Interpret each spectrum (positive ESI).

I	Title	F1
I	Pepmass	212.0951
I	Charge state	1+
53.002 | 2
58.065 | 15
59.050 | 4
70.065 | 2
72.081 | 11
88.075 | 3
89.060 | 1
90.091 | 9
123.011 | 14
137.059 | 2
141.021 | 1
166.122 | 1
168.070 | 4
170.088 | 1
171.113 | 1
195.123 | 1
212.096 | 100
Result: Low-mass fragments fit 90.091 C4H12NO+, 72.081 C4H10N+, 58.065 C3H8N+. No formula scored well. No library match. Eluted at 257 s.

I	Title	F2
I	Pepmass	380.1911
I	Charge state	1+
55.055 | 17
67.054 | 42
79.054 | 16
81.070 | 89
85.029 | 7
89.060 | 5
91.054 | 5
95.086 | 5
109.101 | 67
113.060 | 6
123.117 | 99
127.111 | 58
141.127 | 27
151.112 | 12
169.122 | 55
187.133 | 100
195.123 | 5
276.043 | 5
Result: Low-mass fragments fit 123.117 C9H15+, 109.101 C8H13+, 81.070 C6H9+. No formula scored well. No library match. Eluted at 258 s.

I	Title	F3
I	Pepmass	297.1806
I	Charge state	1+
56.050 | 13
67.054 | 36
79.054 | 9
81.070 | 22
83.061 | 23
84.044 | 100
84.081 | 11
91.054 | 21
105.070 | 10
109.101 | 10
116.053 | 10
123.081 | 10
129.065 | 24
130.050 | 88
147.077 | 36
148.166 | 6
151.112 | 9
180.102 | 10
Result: Low-mass fragments fit 130.050 C5H8NO3+, 84.044 C4H6NO+, 67.054 C5H7+. Often a marker: 84.044 (glutamate or glutamine fragment); isomers are possible. No formula scored well. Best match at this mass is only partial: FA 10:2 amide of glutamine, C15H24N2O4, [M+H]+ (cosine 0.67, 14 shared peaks). Eluted at 250 s.

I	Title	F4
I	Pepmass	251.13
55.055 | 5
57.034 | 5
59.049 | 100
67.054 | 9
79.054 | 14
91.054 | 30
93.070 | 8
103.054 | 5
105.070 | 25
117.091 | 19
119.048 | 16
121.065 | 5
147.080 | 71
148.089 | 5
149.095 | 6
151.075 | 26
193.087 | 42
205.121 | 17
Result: Low-mass fragments fit 105.070 C8H9+, 91.054 C7H7+, 59.049 C3H7O+. Often a marker: 91.054 (benzyl or tropylium); isomers are possible. No formula scored well. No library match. Eluted at 248 s.

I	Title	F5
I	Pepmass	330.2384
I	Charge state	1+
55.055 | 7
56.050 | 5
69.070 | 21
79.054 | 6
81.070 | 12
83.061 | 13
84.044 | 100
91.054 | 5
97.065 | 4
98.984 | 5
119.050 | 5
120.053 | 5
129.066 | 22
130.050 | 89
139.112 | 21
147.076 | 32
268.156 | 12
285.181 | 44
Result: Low-mass fragments fit 147.076 C5H11N2O3+, 130.050 C5H8NO3+, 84.044 C4H6NO+. Often a marker: 84.044 (glutamate or glutamine fragment); isomers are possible. No formula scored well. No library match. Eluted at 245 s.

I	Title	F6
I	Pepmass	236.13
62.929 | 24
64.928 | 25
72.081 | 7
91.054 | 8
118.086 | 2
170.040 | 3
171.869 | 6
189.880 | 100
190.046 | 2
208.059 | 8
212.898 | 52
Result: Likely inorganic or metal-containing ion. Confidence 0.80. Eluted at 247 s.

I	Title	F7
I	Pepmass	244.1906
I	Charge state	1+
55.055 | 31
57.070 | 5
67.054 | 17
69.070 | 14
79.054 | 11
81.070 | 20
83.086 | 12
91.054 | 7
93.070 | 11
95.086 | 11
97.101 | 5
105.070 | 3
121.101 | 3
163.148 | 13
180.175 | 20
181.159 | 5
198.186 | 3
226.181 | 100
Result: Low-mass fragments fit 81.070 C6H9+, 67.054 C5H7+, 55.055 C4H7+. No formula scored well. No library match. Eluted at 246 s.

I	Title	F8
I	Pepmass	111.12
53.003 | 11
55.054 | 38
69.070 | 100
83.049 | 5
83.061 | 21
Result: No formula scored well. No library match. Eluted at 247 s.

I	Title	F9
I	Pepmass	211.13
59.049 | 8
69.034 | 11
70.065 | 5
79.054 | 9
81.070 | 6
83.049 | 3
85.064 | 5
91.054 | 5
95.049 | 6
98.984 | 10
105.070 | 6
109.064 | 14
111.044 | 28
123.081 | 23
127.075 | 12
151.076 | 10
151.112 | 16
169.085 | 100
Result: Low-mass fragments fit 59.049 C3H7O+. No formula scored well. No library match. Eluted at 255 s.

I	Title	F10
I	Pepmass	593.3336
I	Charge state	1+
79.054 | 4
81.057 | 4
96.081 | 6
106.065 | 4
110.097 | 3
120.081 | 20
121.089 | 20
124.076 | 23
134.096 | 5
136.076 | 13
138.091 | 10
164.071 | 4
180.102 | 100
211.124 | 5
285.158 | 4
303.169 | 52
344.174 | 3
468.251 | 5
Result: Low-mass fragments fit 138.091 C8H12NO+, 136.076 C8H10NO+, 124.076 C7H10NO+. No formula scored well. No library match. Eluted at 246 s.

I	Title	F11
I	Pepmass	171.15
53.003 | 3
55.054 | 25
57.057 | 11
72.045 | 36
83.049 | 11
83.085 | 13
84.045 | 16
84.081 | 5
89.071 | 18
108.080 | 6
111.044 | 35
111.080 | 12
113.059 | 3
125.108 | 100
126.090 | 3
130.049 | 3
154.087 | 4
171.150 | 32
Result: Low-mass fragments fit 125.108 C7H13N2+, 72.045 C3H6NO+, 55.054 C4H7+. No formula scored well. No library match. Eluted at 248 s.

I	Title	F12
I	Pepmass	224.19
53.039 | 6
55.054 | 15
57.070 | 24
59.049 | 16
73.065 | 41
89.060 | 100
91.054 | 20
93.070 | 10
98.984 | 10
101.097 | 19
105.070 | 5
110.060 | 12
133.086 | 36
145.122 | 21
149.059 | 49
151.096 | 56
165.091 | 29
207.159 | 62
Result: No formula scored well. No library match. Eluted at 252 s.

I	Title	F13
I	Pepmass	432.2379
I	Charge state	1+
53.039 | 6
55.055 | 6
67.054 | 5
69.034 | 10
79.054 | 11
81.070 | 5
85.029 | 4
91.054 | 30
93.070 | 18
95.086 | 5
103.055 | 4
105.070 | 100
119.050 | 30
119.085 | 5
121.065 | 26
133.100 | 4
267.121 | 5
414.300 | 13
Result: Low-mass fragments fit 121.065 C8H9O+, 105.070 C8H9+, 91.054 C7H7+. Often a marker: 91.054 (benzyl or tropylium); isomers are possible. No formula scored well. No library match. Eluted at 246 s.

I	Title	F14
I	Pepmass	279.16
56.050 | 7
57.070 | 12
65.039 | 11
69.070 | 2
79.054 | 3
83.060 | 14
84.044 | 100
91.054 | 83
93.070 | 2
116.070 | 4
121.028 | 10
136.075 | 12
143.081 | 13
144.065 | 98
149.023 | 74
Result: Low-mass fragments fit 91.054 C7H7+, 84.044 C4H6NO+, 83.060 C4H7N2+. Often a marker: 91.054 (benzyl or tropylium), 84.044 (glutamate or glutamine fragment); isomers are possible. No formula scored well. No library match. Eluted at 252 s.

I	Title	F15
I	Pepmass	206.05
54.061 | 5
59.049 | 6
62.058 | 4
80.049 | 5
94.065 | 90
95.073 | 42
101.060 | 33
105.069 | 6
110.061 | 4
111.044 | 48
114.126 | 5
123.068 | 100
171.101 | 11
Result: Low-mass fragments fit 111.044 C6H7O2+, 101.060 C5H9O2+, 94.065 C6H8N+. No formula scored well. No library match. Eluted at 248 s.

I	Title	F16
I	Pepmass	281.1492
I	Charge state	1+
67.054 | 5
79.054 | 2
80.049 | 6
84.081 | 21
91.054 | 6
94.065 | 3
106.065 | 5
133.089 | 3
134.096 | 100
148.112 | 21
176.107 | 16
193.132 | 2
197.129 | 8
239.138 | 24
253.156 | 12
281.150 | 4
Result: Low-mass fragments fit 148.112 C10H14N+, 134.096 C9H12N+, 84.081 C5H10N+. Often a marker: 84.081 (lysine or pipecolate immonium); isomers are possible. No formula scored well. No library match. Eluted at 250 s.

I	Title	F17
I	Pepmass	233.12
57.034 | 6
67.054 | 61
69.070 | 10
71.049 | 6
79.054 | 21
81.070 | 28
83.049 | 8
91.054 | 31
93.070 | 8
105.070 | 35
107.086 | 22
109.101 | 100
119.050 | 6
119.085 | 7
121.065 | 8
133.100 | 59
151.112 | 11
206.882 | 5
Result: Low-mass fragments fit 109.101 C8H13+, 81.070 C6H9+, 67.054 C5H7+. No formula scored well. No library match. Eluted at 250 s.

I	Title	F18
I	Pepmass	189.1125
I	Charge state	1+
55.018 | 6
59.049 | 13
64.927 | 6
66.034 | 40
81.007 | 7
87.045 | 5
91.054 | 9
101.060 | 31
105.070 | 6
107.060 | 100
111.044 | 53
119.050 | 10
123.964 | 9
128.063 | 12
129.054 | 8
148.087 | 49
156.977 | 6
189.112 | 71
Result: Low-mass fragments fit 148.087 C8H10N3+, 107.060 C6H7N2+, 66.034 C4H4N+. No formula scored well. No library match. Eluted at 249 s.

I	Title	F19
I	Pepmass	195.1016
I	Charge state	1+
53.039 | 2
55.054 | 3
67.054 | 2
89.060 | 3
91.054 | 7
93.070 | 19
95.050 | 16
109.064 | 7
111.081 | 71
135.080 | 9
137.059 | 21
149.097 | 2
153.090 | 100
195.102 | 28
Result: Low-mass fragments fit 95.050 C6H7O+, 93.070 C7H9+, 91.054 C7H7+. No formula scored well. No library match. Eluted at 248 s.

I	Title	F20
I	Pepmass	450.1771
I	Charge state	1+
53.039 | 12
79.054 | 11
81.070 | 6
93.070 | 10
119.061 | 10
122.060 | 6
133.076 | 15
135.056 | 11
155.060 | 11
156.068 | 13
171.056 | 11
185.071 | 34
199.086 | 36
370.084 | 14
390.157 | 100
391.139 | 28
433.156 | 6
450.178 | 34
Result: Low-mass fragments fit 133.076 C8H9N2+, 79.054 C6H7+, 53.039 C4H5+. No formula scored well. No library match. Eluted at 249 s.

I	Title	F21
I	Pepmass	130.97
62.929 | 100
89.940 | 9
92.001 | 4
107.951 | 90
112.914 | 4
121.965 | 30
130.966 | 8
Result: Likely inorganic or metal-containing ion. Confidence 0.80. Eluted at 251 s.

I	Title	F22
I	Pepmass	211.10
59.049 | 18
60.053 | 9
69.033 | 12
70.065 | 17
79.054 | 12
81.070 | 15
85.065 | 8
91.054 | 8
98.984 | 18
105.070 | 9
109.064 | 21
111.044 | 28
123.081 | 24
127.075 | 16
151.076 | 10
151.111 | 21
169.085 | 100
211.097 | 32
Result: Low-mass fragments fit 81.070 C6H9+, 70.065 C4H8N+, 59.049 C3H7O+. Often a marker: 70.065 (proline immonium); isomers are possible. No formula scored well. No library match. Eluted at 257 s.

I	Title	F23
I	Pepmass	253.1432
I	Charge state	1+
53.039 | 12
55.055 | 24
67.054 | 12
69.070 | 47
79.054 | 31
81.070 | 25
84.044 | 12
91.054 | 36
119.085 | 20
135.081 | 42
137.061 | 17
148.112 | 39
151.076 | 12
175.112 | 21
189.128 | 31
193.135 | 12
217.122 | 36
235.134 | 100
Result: Low-mass fragments fit 148.112 C10H14N+, 135.081 C9H11O+, 69.070 C5H9+. No formula scored well. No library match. Eluted at 258 s.

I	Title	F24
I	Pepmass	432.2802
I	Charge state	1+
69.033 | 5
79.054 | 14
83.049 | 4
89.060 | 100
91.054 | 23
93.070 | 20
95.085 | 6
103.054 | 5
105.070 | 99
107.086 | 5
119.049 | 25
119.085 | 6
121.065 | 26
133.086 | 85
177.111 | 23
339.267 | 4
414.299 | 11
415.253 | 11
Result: Low-mass fragments fit 133.086 C6H13O3+, 105.070 C8H9+, 89.060 C4H9O2+. Often a marker: 133.086 (polyethylene glycol unit), 89.060 (polyethylene glycol unit); isomers are possible. No formula scored well. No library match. Eluted at 257 s.

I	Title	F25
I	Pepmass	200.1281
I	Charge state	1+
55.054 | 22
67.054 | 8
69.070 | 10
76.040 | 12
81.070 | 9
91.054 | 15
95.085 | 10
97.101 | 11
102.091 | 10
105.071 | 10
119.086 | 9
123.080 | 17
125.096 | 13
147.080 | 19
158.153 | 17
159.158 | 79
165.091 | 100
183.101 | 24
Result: Low-mass fragments fit 125.096 C8H13O+, 123.080 C8H11O+, 55.054 C4H7+. No formula scored well. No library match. Eluted at 244 s.

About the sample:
Source: Homo sapiens
Instrument: Q Exactive
Clinical group: resistant hypertension patients
Smoking: NonSmoker
Extract: chloroform/methanol/water (1:3:1)
Material: urine
Method: pHILIC, Q Exactive, positive mode MS/MS
Title: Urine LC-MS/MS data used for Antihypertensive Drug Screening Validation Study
